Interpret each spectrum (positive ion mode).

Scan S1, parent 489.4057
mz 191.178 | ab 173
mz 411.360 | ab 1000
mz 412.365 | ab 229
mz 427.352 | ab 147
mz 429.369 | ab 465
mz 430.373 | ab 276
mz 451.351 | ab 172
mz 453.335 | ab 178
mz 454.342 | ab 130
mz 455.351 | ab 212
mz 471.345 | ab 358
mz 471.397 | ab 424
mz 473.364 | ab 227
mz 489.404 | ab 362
Best ion formula, uncertain: C30H53N2O3+. Estimated probability 0.51. RT 9.5 min.
Annotated peaks: 489.404: C30H53N2O3+ precursor | 471.397: C30H51N2O2+ | 429.369: C29H49O2+ | 427.352: C29H47O2+

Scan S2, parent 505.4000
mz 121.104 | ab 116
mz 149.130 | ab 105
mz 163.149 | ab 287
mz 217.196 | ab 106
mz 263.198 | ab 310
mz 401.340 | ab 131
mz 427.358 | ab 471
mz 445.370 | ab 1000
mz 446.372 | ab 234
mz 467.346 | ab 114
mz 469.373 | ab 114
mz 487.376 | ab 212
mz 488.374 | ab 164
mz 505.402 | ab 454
Precursor loses NH3 to 488.374. Candidate ion formulas, none certain: C30H53N2O4+ 0.82. If C30H53N2O4+: fragments: 488.374 C30H50NO4+, 469.373 C30H49N2O2+, 445.370 C29H49O3+, 427.358 C29H47O2+, 217.196 C16H25+. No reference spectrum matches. RT 8.8 min.

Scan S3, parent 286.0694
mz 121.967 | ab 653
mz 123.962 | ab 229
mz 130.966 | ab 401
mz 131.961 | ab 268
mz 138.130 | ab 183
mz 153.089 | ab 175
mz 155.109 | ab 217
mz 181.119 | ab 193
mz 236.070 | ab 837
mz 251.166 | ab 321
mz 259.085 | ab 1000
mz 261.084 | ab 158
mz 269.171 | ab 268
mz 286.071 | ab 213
Best ion formula, uncertain: C10H17KNO6+. Another ion of the same compound would help confirm this. Much of the strong signal is not assigned to this ion. RT 0.7 min.

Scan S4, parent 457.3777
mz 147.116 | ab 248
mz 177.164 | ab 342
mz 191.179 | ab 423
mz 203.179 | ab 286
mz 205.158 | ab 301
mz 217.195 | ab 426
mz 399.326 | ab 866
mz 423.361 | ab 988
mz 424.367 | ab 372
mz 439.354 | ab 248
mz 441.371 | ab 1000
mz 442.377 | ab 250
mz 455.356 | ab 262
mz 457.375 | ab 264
Composition C29H49N2O2+; not identified further. Another ion of the same compound would help confirm this. Estimated probability 0.95. RT 11.7 min.
Annotated peaks: 457.375: C29H49N2O2+ precursor | 399.326: C27H43O2+ | 217.195: C16H25+ | 205.158: C14H21O+ | 147.116: C11H15+

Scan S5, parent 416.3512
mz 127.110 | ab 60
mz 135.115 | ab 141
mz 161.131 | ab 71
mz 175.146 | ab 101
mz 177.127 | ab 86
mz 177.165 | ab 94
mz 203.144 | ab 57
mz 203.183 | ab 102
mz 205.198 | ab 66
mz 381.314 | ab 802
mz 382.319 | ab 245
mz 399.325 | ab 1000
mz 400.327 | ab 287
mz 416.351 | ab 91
Likely formula C27H42O2 ([M+NH4]+, ion C27H46NO2+). Estimated probability 0.90. RT 7.9 min.
Annotated peaks: 416.351: C27H46NO2+ precursor | 399.325: C27H43O2+ | 381.314: C27H41O+ | 203.144: C14H19O+ | 177.127: C12H17O+ | 175.146: C13H19+ | 161.131: C12H17+

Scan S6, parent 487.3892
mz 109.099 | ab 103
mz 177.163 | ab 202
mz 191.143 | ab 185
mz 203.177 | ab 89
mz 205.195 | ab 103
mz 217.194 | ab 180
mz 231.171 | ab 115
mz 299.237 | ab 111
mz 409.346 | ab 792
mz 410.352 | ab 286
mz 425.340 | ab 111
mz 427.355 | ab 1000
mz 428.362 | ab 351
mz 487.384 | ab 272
Best ion formula, uncertain: C30H51N2O3+. Estimated probability 0.71. RT 10.4 min.
Annotated peaks: 487.384: C30H51N2O3+ precursor | 427.355: C29H47O2+ | 425.340: C29H45O2+ | 299.237: C21H31O+ | 231.171: C11H23N2O3+ | 217.194: C16H25+ | 205.195: C15H25+ | 191.143: C13H19O+
Candidates for C30H50N2O3 [M+H]+, with the chance of each: CC1(C)CCC2(C(=O)NN)CCC3(C)C(=CCC4C5(C)CC(O)C(O)C(C)(C)C5CCC43C)C2C1 (0.35) | not listed (0.65)

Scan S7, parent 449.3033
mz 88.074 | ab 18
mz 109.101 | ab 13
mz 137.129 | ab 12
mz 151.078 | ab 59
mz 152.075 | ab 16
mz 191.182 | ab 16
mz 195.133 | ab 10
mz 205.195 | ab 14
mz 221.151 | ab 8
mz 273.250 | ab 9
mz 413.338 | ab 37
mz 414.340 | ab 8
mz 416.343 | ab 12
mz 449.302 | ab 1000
Best ion formula, uncertain: C28H42NaO3+. Another ion of the same compound would help confirm this. RT 11.5 min.

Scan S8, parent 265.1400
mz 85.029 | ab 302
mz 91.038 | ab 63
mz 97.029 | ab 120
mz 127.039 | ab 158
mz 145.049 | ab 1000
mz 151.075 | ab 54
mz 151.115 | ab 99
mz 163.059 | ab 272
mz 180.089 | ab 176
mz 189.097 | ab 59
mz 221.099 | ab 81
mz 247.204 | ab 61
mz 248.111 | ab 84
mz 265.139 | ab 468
[M+NH4]+ of C10H17NO6; a weak lead is Linamarin, CC(C)(C#N)OC1OC(CO)C(O)C(O)C1O or something close to it. Estimated probability 0.53. RT 0.9 min.
Annotated peaks: 265.139: C10H21N2O6+ precursor | 248.111: C10H18NO6+ | 221.099: C9H17O6+ | 163.059: C6H11O5+ | 151.075: C9H11O2+ | 145.049: C6H9O4+ | 127.039: C6H7O3+ | 97.029: C5H5O2+ | 91.038: C3H7O3+ | 85.029: C4H5O2+
Candidates for C10H17NO6 [M+NH4]+, with the chance of each: Linamarin, CC(C)(C#N)OC1OC(CO)C(O)C(O)C1O (0.53) | [C-]#[N+]C(C)(C)OC1OC(CO)C(O)C(O)C1O (in silico) (0.03) | not listed (0.44)

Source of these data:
Organism or sample type: Euphorbia platyclada
Mass spectrometer: Maxis II q-TOF
Preparation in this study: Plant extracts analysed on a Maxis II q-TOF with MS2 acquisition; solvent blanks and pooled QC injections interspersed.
Material: stem
Title: Various plant parts
MassIVE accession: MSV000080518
